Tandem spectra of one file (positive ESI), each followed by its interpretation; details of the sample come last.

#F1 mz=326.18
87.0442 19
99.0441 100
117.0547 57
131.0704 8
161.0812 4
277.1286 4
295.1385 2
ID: Fragments with one fitting formula: 131.0704 C6H11O3+, 117.0547 C5H9O3+, 99.0441 C5H7O2+, 87.0442 C4H7O2+. No formula scored well. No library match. Observed at 4.9 min.

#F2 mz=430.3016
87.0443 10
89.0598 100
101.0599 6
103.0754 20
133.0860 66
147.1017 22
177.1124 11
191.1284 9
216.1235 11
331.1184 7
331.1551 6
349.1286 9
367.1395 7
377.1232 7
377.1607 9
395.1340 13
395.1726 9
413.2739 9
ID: Fragments with one fitting formula: 147.1017 C7H15O3+, 133.0860 C6H13O3+, 103.0754 C5H11O2+, 101.0599 C5H9O2+, 89.0598 C4H9O2+, 87.0443 C4H7O2+. Often a marker: 133.0860 (polyethylene glycol unit), 89.0598 (polyethylene glycol unit); isomers are possible. No formula scored well. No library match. Observed at 4.9 min.

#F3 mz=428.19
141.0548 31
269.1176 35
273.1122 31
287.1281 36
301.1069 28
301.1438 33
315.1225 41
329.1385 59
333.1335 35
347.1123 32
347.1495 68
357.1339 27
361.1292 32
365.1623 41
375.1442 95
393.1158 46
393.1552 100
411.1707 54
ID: Fragments with one fitting formula: 141.0548 C7H9O3+. No formula scored well. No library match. Observed at 4.9 min.

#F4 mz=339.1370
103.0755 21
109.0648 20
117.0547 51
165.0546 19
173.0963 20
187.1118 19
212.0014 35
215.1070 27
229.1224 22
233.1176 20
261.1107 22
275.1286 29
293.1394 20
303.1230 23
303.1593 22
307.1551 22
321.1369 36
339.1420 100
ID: Fragments with one fitting formula: 117.0547 C5H9O3+, 109.0648 C7H9O+, 103.0755 C5H11O2+. No formula scored well. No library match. Observed at 4.9 min.

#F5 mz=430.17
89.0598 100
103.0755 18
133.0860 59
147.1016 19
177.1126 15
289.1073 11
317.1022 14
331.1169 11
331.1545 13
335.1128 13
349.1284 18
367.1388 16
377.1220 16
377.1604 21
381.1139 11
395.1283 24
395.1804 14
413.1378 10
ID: Fragments with one fitting formula: 147.1016 C7H15O3+, 133.0860 C6H13O3+, 103.0755 C5H11O2+, 89.0598 C4H9O2+. Often a marker: 133.0860 (polyethylene glycol unit), 89.0598 (polyethylene glycol unit); isomers are possible. No formula scored well. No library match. Observed at 5.0 min.

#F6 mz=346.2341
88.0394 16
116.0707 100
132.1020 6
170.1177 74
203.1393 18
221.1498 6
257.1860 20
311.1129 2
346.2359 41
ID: Fragments with one fitting formula: 170.1177 C9H16NO2+, 132.1020 C6H14NO2+, 116.0707 C5H10NO2+, 88.0394 C3H6NO2+. No formula scored well. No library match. Observed at 5.0 min.

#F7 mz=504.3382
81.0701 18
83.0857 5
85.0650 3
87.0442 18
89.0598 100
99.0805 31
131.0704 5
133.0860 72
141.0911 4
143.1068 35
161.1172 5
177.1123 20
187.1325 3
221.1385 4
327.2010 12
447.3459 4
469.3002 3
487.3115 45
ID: Fragments with one fitting formula: 143.1068 C8H15O2+, 133.0860 C6H13O3+, 99.0805 C6H11O+, 89.0598 C4H9O2+, 87.0442 C4H7O2+, 81.0701 C6H9+. Often a marker: 133.0860 (polyethylene glycol unit), 89.0598 (polyethylene glycol unit); isomers are possible. No formula scored well. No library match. Observed at 5.0 min.

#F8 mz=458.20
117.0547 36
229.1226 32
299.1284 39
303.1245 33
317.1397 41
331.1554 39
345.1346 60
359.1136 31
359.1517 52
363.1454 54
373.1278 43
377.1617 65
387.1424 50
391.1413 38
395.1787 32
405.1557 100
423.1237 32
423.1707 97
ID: Fragments with one fitting formula: 117.0547 C5H9O3+. No formula scored well. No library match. Observed at 5.0 min.

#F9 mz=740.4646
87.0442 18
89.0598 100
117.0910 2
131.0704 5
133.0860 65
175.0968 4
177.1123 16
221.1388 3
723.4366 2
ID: Fragments with one fitting formula: 133.0860 C6H13O3+, 131.0704 C6H11O3+, 89.0598 C4H9O2+, 87.0442 C4H7O2+. Often a marker: 133.0860 (polyethylene glycol unit), 89.0598 (polyethylene glycol unit); isomers are possible. No formula scored well. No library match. Observed at 5.0 min.

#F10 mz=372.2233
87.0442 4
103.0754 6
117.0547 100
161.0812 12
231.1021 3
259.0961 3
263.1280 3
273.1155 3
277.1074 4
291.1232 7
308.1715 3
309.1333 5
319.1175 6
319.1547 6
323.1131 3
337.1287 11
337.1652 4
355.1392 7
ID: Fragments with one fitting formula: 161.0812 C7H13O4+, 117.0547 C5H9O3+, 103.0754 C5H11O2+. No formula scored well. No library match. Observed at 5.0 min.

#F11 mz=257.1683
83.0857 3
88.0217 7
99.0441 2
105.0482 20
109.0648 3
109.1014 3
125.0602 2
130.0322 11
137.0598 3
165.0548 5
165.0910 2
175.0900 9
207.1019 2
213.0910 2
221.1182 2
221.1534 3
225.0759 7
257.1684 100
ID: Fragments with one fitting formula: 109.1014 C8H13+, 109.0648 C7H9O+, 83.0857 C6H11+. No formula scored well. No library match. Observed at 5.0 min.

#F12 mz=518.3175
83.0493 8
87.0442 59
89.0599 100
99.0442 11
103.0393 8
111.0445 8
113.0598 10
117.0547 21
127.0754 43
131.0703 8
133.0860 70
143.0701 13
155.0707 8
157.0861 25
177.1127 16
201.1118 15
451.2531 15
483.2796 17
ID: Fragments with one fitting formula: 157.0861 C8H13O3+, 155.0707 C8H11O3+, 133.0860 C6H13O3+, 131.0703 C6H11O3+, 127.0754 C7H11O2+, 117.0547 C5H9O3+, 113.0598 C6H9O2+, 111.0445 C6H7O2+, 103.0393 C4H7O3+, 99.0442 C5H7O2+, 89.0599 C4H9O2+, 87.0442 C4H7O2+, 83.0493 C5H7O+. Often a marker: 133.0860 (polyethylene glycol unit), 89.0599 (polyethylene glycol unit); isomers are possible. No formula scored well. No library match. Observed at 5.0 min.

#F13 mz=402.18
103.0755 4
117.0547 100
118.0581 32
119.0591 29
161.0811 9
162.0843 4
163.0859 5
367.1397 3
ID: Likely metal adduct ion. A better scan would help confirm this. Confidence 0.69. Observed at 5.0 min.

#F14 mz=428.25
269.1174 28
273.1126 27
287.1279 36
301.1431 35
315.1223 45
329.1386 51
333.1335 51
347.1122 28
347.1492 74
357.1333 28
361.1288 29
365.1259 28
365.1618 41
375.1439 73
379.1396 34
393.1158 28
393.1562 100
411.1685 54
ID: No formula scored well. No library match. Observed at 5.1 min.

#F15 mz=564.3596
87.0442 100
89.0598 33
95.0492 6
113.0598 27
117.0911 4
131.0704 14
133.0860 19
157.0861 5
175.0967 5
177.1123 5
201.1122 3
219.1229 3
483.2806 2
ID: Fragments with one fitting formula: 157.0861 C8H13O3+, 133.0860 C6H13O3+, 131.0704 C6H11O3+, 113.0598 C6H9O2+, 95.0492 C6H7O+, 89.0598 C4H9O2+, 87.0442 C4H7O2+. Often a marker: 133.0860 (polyethylene glycol unit), 89.0598 (polyethylene glycol unit); isomers are possible. No formula scored well. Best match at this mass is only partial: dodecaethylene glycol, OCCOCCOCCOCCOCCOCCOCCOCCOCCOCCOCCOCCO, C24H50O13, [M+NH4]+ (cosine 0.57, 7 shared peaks). Observed at 5.1 min.

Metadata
Source given for the study: environmental samples
Instrument: Q Exactive
This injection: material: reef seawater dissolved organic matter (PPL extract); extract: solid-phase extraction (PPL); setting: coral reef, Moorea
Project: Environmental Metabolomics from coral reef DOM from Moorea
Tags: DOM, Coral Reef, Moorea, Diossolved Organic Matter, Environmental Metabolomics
